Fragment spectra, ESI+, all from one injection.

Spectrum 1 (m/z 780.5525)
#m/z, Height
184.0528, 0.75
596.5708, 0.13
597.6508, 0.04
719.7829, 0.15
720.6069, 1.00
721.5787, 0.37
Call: Best ion formula, uncertain: C44H79NO8P+. Retention 17.8 min.

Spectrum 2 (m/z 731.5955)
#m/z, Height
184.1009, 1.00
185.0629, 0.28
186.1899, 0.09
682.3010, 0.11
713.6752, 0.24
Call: Tentatively the lipid SM 36:2;O2 (C41H81N2O6P, [M+H]+). What was isolated is the M+2 isotope of that ion. Retention 18.6 min.

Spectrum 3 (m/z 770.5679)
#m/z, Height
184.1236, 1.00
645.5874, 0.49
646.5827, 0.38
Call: Best ion formula, uncertain: C43H81NO8P+. Class: Glycerophospholipids. Retention 18.2 min.
Assigned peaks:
- 184.1236 C14H16+•

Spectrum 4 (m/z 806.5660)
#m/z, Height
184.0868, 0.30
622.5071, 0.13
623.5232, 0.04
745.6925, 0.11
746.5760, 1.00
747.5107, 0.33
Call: Best ion formula, uncertain: C46H81NO8P+. This scan alone may not settle the call. Retention 17.7 min.

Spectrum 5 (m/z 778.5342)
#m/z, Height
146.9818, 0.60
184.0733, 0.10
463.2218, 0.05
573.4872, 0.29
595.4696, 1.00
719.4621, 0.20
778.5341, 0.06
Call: Best ion formula, uncertain: C42H78NNaO8P+. Class: Glycerophospholipids. Retention 18.0 min.
Assigned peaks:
- 146.9818 C2H5NaO4P+
- 463.2218 C23H37NaO6P+
- 573.4872 C37H65O4+
- 719.4621 C39H69NaO8P+
- 778.5341 C42H78NNaO8P+ precursor

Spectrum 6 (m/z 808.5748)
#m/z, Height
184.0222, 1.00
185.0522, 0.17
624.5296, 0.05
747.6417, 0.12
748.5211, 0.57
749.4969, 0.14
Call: Best ion formula, uncertain: C46H81NO8P+. What was isolated is the M+2 isotope of that ion. Retention 17.7 min.

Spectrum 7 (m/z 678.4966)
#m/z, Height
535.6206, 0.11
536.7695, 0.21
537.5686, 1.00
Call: Likely inorganic or metal-containing ion. Retention 18.2 min.

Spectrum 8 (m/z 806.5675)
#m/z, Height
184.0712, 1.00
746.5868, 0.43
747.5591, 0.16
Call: Best ion formula, uncertain: C46H81NO8P+. Retention 18.6 min.

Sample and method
Instrument: LTQ Velos ETD
Method: LC-MS/MS lipidomics positive mode
Run type: pooled QC
Dataset: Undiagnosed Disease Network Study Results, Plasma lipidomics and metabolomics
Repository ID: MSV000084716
